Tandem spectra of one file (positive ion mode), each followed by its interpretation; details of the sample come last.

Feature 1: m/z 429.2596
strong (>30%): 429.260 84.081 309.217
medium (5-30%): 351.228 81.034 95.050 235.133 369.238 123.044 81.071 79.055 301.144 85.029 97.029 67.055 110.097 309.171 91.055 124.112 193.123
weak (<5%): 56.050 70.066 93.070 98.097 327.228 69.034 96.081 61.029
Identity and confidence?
Candidate ion formulas, none certain: C21H37N2O7+ 0.90. The first would be C21H36N2O7 as [M+H]+. Under C21H37N2O7+: assigned ions: 309.217 C17H29N2O3+, 309.171 C17H25O5+, 301.144 C18H21O4+, 235.133 C14H19O3+, 193.123 C12H17O2+, 124.112 C8H14N+, 123.044 C7H7O2+, 110.097 C7H12N+, 98.097 C6H12N+, 97.029 C5H5O2+, 96.081 C6H10N+, 95.050 C6H7O+, 93.070 C7H9+, 91.055 C7H7+, 85.029 C4H5O2+, 84.081 C5H10N+, 81.071 C6H9+, 81.034 C5H5O+, 79.055 C6H7+, 70.066 C4H8N+, 69.034 C4H5O+, 67.055 C5H7+, 61.029 C2H5O2+, 56.050 C3H6N+. Collision energy 27.5.

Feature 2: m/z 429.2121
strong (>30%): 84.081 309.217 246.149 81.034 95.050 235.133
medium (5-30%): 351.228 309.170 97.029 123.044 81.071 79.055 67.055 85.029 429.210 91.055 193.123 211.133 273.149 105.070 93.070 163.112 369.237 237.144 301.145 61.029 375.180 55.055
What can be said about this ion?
Small ions: 163.112 C11H15O+, 123.044 C7H7O2+, 105.070 C8H9+, 97.029 C5H5O2+, 95.050 C6H7O+, 93.070 C7H9+, 91.055 C7H7+, 85.029 C4H5O2+, 84.081 C5H10N+, 81.071 C6H9+, 81.034 C5H5O+. Possible markers: 84.081 (lysine or pipecolate immonium). Collision energy 27.5.

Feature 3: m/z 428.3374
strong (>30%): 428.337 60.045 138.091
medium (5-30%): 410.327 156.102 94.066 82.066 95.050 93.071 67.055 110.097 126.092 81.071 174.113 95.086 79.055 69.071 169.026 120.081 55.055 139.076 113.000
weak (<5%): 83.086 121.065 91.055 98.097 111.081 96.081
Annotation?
Best ion formula, uncertain: C24H46NO5+. Confidence 0.59. Collision energy 27.5.
Peaks:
- m/z 55.055 C4H7+
- m/z 60.045 C2H6NO+
- m/z 67.055 C5H7+
- m/z 69.071 C5H9+
- m/z 79.055 C6H7+
- m/z 81.071 C6H9+
- m/z 82.066 C5H8N+
- m/z 83.086 C6H11+
- m/z 91.055 C7H7+
- m/z 93.071 C7H9+
- m/z 94.066 C6H8N+
- m/z 95.050 C6H7O+
- m/z 95.086 C7H11+
- m/z 96.081 C6H10N+
- m/z 98.097 C6H12N+
- m/z 110.097 C7H12N+
- m/z 111.081 C7H11O+
- m/z 120.081 C8H10N+
- m/z 121.065 C8H9O+
- m/z 126.092 C7H12NO+
- m/z 138.091 C8H12NO+
- m/z 139.076 C8H11O2+
- m/z 156.102 C8H14NO2+
- m/z 174.113 C8H16NO3+
- m/z 410.327 C24H44NO4+ (loss of H2O)
- m/z 428.337 precursor

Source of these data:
Organism listed for the study: Broussonetia papyrifera
Acquired on: Q Exactive
Study: Reference metabolome of Broussonetia papyrifera, several tissues, redundant spectra removed
